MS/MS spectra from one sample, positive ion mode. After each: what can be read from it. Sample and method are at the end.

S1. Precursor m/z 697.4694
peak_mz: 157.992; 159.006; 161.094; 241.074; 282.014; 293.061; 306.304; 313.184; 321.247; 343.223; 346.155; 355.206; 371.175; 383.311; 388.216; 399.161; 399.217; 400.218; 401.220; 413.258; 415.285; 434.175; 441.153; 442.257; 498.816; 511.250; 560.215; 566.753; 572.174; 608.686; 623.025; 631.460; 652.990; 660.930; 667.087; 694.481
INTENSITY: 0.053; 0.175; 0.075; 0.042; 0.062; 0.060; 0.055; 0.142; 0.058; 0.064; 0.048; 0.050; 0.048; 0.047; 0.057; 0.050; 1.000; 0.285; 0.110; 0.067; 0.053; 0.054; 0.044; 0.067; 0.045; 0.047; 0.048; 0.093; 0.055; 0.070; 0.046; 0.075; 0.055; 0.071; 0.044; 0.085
ion: -; -; -; -; -; -; -; C13H29O8+; -; -; -; C26H27O+; -; -; -; -; C24H31O5+; -; -; -; C26H39O4+; -; -; -; -; -; -; -; -; -; -; C38H63O7+ loss of C4H2O; -; -; -; -
Interpretation: Ion formula probably C42H65O8+. Observed at 6.6 min.

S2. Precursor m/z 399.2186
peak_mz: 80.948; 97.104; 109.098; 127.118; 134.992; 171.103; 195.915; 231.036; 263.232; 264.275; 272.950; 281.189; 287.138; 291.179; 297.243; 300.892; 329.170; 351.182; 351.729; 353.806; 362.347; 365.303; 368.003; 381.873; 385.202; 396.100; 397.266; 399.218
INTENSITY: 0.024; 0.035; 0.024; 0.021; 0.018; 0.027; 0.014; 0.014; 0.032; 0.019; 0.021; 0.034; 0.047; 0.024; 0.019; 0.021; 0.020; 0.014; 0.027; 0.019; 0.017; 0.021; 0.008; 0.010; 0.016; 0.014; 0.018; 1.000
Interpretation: Ion formula probably C19H36NaO5S+. This ion alone may not settle the call. Observed at 6.8 min.

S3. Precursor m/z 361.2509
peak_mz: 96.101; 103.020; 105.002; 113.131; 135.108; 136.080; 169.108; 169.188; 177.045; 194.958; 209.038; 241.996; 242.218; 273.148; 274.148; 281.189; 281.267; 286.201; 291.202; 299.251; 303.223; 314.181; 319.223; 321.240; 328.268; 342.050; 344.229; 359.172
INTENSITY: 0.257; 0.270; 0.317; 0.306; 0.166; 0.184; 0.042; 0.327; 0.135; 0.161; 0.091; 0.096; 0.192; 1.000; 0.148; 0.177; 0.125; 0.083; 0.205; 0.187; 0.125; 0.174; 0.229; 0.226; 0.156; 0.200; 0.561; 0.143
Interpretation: Ion formula probably C21H33N2O3+. A better scan would help confirm this. Observed at 6.5 min.

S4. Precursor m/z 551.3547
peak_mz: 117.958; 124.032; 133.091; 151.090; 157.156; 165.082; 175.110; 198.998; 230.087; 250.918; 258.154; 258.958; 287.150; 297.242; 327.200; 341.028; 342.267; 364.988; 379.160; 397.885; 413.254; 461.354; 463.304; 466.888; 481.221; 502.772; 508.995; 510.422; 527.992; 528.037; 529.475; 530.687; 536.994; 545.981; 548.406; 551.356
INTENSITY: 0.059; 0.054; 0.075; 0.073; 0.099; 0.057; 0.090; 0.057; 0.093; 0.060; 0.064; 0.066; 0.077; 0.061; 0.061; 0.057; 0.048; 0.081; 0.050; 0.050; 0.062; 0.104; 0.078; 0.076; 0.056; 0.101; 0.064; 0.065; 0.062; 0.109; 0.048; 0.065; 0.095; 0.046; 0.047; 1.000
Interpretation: Ion formula probably C29H52NaO8+. This ion alone may not settle the call. Observed at 6.4 min.

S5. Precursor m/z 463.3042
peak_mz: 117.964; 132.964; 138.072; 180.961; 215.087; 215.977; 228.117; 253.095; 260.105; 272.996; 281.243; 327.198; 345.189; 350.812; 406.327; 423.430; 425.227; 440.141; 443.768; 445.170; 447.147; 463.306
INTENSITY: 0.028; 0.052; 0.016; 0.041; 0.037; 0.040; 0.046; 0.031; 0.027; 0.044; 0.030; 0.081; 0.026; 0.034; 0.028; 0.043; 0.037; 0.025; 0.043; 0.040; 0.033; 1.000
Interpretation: Ion formula probably C27H43O6+. A better scan would help confirm this. Observed at 6.4 min.

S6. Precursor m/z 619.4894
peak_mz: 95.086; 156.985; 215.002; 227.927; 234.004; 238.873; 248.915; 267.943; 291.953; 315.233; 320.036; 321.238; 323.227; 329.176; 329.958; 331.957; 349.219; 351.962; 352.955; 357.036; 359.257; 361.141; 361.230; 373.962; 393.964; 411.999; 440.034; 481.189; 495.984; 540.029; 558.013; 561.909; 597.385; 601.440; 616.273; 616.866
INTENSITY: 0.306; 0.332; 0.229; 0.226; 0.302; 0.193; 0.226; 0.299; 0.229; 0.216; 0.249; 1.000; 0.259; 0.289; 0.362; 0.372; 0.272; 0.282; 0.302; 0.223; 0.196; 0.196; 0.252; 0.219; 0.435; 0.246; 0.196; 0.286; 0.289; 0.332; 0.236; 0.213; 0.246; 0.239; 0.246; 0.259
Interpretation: Ion formula probably C36H68NaO6+. A better scan would help confirm this. Much of the strong signal is not assigned to this ion. Observed at 6.7 min.

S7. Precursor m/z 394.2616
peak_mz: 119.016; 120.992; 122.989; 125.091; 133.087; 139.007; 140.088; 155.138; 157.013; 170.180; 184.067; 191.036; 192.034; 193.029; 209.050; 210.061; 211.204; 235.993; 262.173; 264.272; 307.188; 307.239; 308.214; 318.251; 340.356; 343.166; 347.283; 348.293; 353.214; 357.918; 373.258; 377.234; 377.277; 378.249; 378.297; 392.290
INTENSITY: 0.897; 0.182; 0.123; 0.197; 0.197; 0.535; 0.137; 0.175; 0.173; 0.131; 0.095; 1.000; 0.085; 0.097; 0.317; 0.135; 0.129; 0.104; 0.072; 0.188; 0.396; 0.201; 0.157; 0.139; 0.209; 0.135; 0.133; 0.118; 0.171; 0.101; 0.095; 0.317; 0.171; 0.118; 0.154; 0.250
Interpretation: Candidate ion formulas, none certain: C19H40NO5S+ (49% of fragment height). Precursor loses NH3 to 377.234. Observed at 6.9 min.

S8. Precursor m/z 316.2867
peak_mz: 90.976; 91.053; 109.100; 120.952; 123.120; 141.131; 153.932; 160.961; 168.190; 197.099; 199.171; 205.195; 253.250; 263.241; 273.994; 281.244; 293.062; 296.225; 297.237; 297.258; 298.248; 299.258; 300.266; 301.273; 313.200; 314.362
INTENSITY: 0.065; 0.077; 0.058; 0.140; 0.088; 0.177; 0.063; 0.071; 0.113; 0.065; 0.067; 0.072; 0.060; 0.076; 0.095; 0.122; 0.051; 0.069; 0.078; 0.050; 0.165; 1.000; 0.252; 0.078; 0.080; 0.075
ion: -; -; C8H13+; -; -; -; -; -; -; -; -; C15H25+; -; -; -; -; -; -; -; -; -; C18H35O3+ loss of NH3; -; -; -; -
Interpretation: Ion formula probably C18H38NO3+. Class: Fatty Acyls. Observed at 6.6 min.
Ranked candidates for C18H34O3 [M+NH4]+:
  FA 18:1+1O, CCCCCCCCC1OC1CCCCCCCC(=O)O: 32%
  12-Oxooctadecanoic acid, CCCCCCC(=O)CCCCCCCCCCC(=O)O: 4%
  none of these: 64%

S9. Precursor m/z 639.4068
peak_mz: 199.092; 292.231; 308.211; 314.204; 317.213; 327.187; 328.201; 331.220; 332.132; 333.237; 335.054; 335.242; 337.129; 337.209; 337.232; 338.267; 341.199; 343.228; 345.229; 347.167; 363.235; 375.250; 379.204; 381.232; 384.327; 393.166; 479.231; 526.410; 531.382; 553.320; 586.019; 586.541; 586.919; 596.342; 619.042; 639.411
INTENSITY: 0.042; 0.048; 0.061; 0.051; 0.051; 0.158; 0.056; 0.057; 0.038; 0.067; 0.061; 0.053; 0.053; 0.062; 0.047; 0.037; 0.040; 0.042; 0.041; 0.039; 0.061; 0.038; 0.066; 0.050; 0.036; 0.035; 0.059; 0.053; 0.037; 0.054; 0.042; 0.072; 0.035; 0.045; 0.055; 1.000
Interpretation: Ion formula probably C33H60NaO10+. This ion alone may not settle the call. Observed at 6.4 min.

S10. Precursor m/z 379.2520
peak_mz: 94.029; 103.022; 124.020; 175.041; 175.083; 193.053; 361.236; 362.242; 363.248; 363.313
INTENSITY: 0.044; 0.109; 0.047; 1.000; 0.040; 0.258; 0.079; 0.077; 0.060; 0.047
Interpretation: Candidate ion formulas, none certain: C19H39O5S+ (49% of fragment height). Observed at 6.8 min.

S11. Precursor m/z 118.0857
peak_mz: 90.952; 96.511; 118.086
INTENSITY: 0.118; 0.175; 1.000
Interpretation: Ion formula probably C5H12NO2+. A better scan would help confirm this. Observed at 6.8 min.

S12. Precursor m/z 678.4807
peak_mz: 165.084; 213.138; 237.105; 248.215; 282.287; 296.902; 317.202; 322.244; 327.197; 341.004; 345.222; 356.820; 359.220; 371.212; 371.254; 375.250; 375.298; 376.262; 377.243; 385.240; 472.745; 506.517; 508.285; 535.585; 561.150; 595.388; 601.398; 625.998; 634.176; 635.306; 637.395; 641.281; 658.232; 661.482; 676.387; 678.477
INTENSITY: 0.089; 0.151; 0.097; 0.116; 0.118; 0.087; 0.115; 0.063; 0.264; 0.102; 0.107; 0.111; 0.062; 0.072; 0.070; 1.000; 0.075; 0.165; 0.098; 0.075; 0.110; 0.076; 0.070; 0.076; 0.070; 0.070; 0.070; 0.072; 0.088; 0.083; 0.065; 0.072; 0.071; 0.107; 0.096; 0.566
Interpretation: Ion formula probably C35H68NO11+. A better scan would help confirm this. Observed at 6.4 min.

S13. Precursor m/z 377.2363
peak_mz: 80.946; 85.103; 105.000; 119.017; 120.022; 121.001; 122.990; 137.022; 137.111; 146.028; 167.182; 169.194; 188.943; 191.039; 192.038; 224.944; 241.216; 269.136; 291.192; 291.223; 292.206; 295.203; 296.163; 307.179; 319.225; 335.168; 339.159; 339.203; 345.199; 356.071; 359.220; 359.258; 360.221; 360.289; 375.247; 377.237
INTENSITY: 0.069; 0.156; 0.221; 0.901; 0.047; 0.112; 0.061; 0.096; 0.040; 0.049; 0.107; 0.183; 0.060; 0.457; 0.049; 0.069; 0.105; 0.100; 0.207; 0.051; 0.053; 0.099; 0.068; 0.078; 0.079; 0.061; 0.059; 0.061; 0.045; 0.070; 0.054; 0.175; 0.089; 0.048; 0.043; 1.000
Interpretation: Ion formula probably C19H37O5S+. A better scan would help confirm this. Observed at 6.6 min.

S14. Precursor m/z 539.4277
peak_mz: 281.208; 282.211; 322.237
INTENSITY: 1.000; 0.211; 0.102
ion: C15H30NaO3+; -; -
Interpretation: Ion formula probably C30H60NaO6+. This ion alone may not settle the call. Observed at 6.9 min.

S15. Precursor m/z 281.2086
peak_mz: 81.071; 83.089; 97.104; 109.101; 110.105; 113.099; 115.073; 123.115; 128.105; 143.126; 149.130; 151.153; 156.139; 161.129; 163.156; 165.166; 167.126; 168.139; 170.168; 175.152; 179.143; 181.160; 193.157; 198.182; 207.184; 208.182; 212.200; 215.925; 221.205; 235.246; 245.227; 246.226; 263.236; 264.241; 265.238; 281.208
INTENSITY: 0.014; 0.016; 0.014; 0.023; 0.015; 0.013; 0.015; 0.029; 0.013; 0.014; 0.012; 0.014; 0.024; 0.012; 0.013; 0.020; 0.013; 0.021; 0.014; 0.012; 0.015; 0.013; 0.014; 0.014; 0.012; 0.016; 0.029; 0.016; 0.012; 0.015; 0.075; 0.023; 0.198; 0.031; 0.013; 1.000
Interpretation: The ion is C15H30NaO3+. This ion alone may not settle the call. Observed at 6.9 min.

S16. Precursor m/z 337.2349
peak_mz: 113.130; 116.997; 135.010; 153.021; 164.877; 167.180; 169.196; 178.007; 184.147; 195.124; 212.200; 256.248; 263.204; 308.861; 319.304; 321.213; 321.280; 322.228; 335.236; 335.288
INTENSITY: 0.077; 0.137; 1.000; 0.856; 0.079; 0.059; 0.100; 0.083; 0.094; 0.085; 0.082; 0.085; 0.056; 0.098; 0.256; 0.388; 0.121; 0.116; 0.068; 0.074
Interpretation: Ion formula probably C18H34NaO4+. A better scan would help confirm this. Much of the strong signal is not assigned to this ion. Observed at 6.8 min.

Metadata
Organism: Homo sapiens
Mass spectrometer: maXis
This injection: clinical group: severe dental caries; material: saliva; method: C18 reverse phase, ESI positive, maXis; dentition stage: Mixed; extract: methanol-water (4:1)
Study: Children Saliva
MassIVE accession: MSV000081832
